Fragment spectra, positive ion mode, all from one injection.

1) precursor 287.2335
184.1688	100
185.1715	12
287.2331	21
Tentatively carboxymethyl-dimethyl-[3-(octanoylamino)propyl]azanium, CCCCCCCC(=O)NCCC[N+](C)(C)CC(=O)[O-] (C15H30N2O3, [M+H]+). This scan alone may not settle the call. Retention 192 s.
Ranked candidates for C15H30N2O3 [M+H]+: 69% carboxymethyl-dimethyl-[3-(octanoylamino)propyl]azanium, CCCCCCCC(=O)NCCC[N+](C)(C)CC(=O)[O-]; 31% none of these
Fragment ions: m/z 287.2331 precursor; m/z 184.1688 C11H22NO+

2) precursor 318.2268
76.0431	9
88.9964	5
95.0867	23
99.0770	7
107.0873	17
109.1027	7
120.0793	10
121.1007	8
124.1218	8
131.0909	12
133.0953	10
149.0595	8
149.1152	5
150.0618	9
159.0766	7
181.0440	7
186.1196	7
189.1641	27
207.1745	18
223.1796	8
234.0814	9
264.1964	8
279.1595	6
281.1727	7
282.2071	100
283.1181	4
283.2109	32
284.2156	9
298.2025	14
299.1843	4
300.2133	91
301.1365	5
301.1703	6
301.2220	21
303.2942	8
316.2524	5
Ion formula probably C16H32NO5+. This scan alone may not settle the call. Retention 195 s.

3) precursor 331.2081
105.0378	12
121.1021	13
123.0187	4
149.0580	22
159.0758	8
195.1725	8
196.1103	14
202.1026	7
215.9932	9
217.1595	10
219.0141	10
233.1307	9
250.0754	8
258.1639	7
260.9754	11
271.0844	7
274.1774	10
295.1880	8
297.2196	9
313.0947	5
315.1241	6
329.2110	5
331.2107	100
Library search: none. Formula: undetermined. Mass differences fit 2 H2O to 295.1880. By mass alone: 121.1021 C9H13+. Retention 200 s.

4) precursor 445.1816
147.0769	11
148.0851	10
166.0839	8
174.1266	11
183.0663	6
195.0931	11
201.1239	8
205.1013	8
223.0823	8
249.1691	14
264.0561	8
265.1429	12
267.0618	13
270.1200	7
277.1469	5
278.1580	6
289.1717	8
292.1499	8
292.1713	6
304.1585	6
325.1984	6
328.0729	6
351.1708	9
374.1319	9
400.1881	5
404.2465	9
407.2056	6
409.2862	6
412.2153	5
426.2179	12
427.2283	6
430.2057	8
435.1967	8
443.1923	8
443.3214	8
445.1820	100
Ion formula probably C22H30NaO8+. This scan alone may not settle the call. Retention 188 s.

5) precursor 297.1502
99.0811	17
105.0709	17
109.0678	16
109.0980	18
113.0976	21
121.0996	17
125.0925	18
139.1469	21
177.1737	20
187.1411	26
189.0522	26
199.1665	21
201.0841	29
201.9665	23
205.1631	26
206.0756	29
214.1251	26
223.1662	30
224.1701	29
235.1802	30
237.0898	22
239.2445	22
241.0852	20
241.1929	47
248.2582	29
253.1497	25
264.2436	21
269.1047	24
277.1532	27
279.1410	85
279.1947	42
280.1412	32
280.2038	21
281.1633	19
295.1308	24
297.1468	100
Ion formula C19H21O3+; adduct and structure open. This scan alone may not settle the call. Much of the strong signal is not assigned to this ion. Retention 199 s.

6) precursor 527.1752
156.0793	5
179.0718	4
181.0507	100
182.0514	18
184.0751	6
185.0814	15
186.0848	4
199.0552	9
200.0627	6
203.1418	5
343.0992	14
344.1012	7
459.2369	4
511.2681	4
Ion C24H31O13+, likely [M+H]+ of C24H30O13; structure open. Retention 197 s.
Ranked candidates for C24H30O13 [M+H]+: 18% COc1cc(C(=O)OCC2OC(Oc3cc(OC)c(OC)c(OC)c3)C(O)C(O)C2O)cc(OC)c1O; 82% none of these
Fragment ions: m/z 203.1418 C14H19O+; m/z 185.0814 C9H13O4+; m/z 181.0507 C9H9O4+; m/z 179.0718 C10H11O3+

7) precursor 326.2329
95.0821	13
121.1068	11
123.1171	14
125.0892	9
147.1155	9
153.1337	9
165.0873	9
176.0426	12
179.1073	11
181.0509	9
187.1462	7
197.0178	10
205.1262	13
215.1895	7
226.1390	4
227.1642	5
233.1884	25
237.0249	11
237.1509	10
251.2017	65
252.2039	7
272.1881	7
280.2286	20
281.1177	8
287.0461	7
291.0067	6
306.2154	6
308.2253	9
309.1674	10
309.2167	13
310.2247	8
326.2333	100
Ion formula C18H32NO4+; adduct and structure open. Retention 196 s.

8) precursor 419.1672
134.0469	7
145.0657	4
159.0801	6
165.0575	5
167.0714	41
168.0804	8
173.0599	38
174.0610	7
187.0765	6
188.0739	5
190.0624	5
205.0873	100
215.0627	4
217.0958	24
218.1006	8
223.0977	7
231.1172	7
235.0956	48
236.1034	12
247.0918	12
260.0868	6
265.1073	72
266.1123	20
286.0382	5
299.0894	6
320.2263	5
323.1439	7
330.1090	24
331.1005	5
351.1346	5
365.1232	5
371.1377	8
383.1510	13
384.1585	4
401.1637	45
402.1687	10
[M+H]+ of C22H26O8; a weak lead is syringaresinol, COc1cc(C2OCC3C(c4cc(OC)c(O)c(OC)c4)OCC23)cc(OC)c1O or something close to it. Retention 184 s.
Ranked candidates: 32% syringaresinol, COc1cc(C2OCC3C(c4cc(OC)c(O)c(OC)c4)OCC23)cc(OC)c1O as [M+H]+; 5% COc1cc(C2OC(c3cc(OC)c(O)c(OC)c3)C(CO)C2CO)cc(OC)c1O as [M+H-H2O]+; 63% none of these
Fragment ions: m/z 383.1510 C22H23O6+; m/z 365.1232 C18H21O8+; m/z 299.0894 C17H15O5+; m/z 265.1073 C14H17O5+; m/z 235.0956 C13H15O4+; m/z 223.0977 C12H15O4+; m/z 205.0873 C12H13O3+; m/z 187.0765 C12H11O2+; m/z 173.0599 C11H9O2+; m/z 167.0714 C9H11O3+; m/z 159.0801 C11H11O+; m/z 145.0657 C10H9O+

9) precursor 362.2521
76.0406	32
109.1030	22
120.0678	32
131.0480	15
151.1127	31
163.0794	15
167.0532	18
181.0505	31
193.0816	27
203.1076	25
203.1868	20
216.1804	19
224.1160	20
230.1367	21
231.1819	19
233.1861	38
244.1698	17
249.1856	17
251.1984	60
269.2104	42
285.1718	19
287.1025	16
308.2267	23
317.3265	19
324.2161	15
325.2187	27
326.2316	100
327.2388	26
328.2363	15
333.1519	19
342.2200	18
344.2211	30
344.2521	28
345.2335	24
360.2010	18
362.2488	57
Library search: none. Formula: undetermined. Mass differences fit 2 H2O to 326.2316. By mass alone: 76.0406 C2H6NO2+. Retention 192 s.

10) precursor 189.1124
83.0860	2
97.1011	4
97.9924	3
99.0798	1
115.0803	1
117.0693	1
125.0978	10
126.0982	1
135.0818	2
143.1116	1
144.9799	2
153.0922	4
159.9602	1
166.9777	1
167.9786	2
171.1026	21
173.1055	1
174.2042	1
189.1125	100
Tentatively Azelaic acid, O=C(O)CCCCCCCC(=O)O (C9H16O4, [M+H]+). Class: Fatty Acyls. This scan alone may not settle the call. Retention 185 s.
Ranked candidates for C9H16O4 [M+H]+: 50% Azelaic acid, O=C(O)CCCCCCCC(=O)O; 50% none of these
Fragment ions: m/z 189.1125 precursor; m/z 171.1026 C9H15O3+; m/z 153.0922 C9H13O2+; m/z 135.0818 C9H11O+; m/z 117.0693 C9H9+; m/z 99.0798 C6H11O+; m/z 97.1011 C7H13+; m/z 83.0860 C6H11+

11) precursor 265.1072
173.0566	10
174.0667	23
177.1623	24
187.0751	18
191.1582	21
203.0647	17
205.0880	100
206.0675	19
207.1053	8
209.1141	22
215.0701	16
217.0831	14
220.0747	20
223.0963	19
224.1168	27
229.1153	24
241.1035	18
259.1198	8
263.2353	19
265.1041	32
Ion formula C14H17O5+; adduct and structure open. This scan alone may not settle the call. Retention 183 s.

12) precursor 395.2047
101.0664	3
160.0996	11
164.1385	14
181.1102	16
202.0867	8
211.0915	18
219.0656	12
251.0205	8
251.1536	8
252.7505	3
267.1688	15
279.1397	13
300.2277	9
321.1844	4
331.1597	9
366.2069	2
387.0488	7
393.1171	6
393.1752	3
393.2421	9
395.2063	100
Ion formula C19H32NaO7+; adduct and structure open. Another ion of the same compound would help confirm this. Retention 187 s.

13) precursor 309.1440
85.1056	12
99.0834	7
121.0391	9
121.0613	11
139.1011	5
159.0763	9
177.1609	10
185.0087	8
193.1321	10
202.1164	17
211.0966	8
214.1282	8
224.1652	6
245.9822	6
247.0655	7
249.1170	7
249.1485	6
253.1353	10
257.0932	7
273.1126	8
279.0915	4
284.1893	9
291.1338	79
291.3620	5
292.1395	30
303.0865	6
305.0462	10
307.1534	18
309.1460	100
Ion formula probably C15H21N2O5+. Retention 191 s.

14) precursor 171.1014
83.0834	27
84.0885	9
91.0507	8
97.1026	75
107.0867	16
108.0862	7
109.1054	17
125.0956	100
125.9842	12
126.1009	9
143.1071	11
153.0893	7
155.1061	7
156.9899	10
Ion formula C9H15O3+; adduct and structure open. This scan alone may not settle the call. Retention 187 s.
Fragment ions: m/z 143.1071 C8H15O2+; m/z 125.0956 C8H13O+; m/z 107.0867 C8H11+; m/z 97.1026 C7H13+

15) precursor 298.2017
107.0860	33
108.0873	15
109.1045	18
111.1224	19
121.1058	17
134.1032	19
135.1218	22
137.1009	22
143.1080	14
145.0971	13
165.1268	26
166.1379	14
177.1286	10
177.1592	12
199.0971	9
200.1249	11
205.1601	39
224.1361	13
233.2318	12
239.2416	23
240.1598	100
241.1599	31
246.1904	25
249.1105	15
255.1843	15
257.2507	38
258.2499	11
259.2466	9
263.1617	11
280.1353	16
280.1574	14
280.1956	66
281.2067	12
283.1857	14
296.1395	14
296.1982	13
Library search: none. Formula: undetermined. By mass alone: 143.1080 C8H15O2+, 107.0860 C8H11+. Retention 184 s.

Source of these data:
Sample origin: Homo sapiens
Instrument: maXis
Preparation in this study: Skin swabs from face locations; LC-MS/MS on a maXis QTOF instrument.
Treatment: Colgate facial cleanser
Time: day 14, 4 hours after use
Material: facial skin swab
Title: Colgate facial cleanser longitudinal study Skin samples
